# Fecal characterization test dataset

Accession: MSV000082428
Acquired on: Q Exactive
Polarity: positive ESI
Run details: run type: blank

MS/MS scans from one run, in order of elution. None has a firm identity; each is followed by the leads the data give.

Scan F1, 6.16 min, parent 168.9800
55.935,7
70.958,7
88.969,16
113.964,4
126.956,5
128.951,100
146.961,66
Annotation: Reads as inorganic or metal-containing ion. Estimated probability 0.80.

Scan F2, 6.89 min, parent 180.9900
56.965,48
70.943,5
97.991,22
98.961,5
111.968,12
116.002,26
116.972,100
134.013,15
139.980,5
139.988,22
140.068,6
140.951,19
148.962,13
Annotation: Reads as inorganic or metal-containing ion. Estimated probability 0.80.

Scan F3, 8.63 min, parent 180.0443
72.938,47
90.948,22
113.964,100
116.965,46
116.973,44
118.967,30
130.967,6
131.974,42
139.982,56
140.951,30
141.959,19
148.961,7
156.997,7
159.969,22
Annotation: Probably not a sample metabolite as such: iron adduct ion, FeC5H16O3+. Estimated probability 0.93.

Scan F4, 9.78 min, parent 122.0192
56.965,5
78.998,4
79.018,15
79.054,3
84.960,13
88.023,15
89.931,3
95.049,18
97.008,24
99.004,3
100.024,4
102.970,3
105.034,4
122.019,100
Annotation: No formula scored well. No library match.

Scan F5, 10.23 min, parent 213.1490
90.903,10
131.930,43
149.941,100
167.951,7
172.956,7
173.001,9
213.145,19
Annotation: Reads as inorganic or metal-containing ion. Estimated probability 0.80.

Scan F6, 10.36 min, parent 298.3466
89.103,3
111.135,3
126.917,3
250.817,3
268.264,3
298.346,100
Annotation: Ion formula probably C20H44N+.

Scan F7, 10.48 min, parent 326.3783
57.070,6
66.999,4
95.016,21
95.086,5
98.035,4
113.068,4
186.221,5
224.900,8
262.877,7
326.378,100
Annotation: Ion formula probably C22H48N+.

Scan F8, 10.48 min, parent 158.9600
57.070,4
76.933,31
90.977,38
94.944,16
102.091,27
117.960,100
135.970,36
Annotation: Reads as inorganic or metal-containing ion. Estimated probability 0.80.

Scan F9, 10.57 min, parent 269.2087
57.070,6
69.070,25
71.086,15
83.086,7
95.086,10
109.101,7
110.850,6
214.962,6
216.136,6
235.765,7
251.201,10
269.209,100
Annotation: Candidate ion formulas, none certain: C14H30NaO3+, score 0.12. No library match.

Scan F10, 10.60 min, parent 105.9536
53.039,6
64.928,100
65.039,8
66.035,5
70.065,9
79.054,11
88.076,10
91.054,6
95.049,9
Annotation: No formula scored well. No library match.

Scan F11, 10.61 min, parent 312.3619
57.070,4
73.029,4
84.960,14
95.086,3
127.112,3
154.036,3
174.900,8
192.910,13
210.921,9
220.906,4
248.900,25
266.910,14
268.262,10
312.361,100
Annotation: No formula scored well. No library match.

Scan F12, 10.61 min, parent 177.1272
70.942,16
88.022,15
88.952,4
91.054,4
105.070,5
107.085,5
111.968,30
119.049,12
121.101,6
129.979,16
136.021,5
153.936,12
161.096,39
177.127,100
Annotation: Ion formula probably C12H17O+.

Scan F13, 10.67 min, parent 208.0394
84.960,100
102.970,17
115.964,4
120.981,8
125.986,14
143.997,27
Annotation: Probably not a sample metabolite as such: calcium adduct ion, CaC7H10N3O2+. Estimated probability 0.80.

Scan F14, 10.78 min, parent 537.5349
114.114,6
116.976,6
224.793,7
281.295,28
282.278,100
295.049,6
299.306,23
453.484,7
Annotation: Tentatively N-[2-(hexadecanoylamino)ethyl]hexadecanamide, CCCCCCCCCCCCCCCC(=O)NCCNC(=O)CCCCCCCCCCCCCCC or a related isomer (C34H68N2O2, [M+H]+). Likely class: Fatty Acyls. Estimated probability 0.51.
Peaks:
281.295 = C18H37N2+
282.278 = C18H36NO+
299.306 = C18H39N2O+
Chance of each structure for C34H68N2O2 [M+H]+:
0.42 N-[2-(hexadecanoylamino)ethyl]hexadecanamide, CCCCCCCCCCCCCCCC(=O)NCCNC(=O)CCCCCCCCCCCCCCC
0.04 2-hexyl-N-[2-(2-hexyldecanoylamino)ethyl]decanamide, CCCCCCCCC(CCCCCC)C(=O)NCCNC(=O)C(CCCCCC)CCCCCCCC
0.54 not listed

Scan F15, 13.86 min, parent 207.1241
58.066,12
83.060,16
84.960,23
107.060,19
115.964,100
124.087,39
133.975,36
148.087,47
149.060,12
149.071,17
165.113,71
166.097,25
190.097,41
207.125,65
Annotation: Ion formula probably C10H15N4O+. Estimated probability 0.59.
Peaks:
58.066 = C3H8N+
83.060 = C4H7N2+
107.060 = C6H7N2+
124.087 = C6H10N3+ (loss of C4H5NO)
148.087 = C8H10N3+ (loss of C2H5NO)
149.071 = C8H9N2O+ (loss of C2H6N2)
165.113 = C8H13N4+ (loss of C2H2O)
166.097 = C8H12N3O+ (loss of C2H3N)
190.097 = C10H12N3O+ (loss of NH3)
207.125 = precursor

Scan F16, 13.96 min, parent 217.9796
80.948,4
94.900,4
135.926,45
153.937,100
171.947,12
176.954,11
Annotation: Reads as inorganic or metal-containing ion. Estimated probability 0.80.

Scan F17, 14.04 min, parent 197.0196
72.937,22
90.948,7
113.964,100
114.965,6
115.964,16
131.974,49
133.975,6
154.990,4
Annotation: Reads as inorganic or metal-containing ion. Estimated probability 0.80.

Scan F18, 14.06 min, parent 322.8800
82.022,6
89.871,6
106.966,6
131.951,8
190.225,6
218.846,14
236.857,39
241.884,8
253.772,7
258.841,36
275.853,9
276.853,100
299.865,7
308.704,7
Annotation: Reads as inorganic or metal-containing ion. Estimated probability 0.80.

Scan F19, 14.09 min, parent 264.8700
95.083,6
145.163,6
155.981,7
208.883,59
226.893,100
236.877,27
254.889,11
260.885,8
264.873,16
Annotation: Reads as inorganic or metal-containing ion. Estimated probability 0.80.

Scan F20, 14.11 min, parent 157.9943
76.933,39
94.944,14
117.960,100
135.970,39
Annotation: Reads as inorganic or metal-containing ion. Estimated probability 0.80.

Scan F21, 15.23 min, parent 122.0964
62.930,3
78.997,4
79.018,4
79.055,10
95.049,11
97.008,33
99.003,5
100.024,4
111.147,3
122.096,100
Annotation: Ion formula probably C8H12N+.
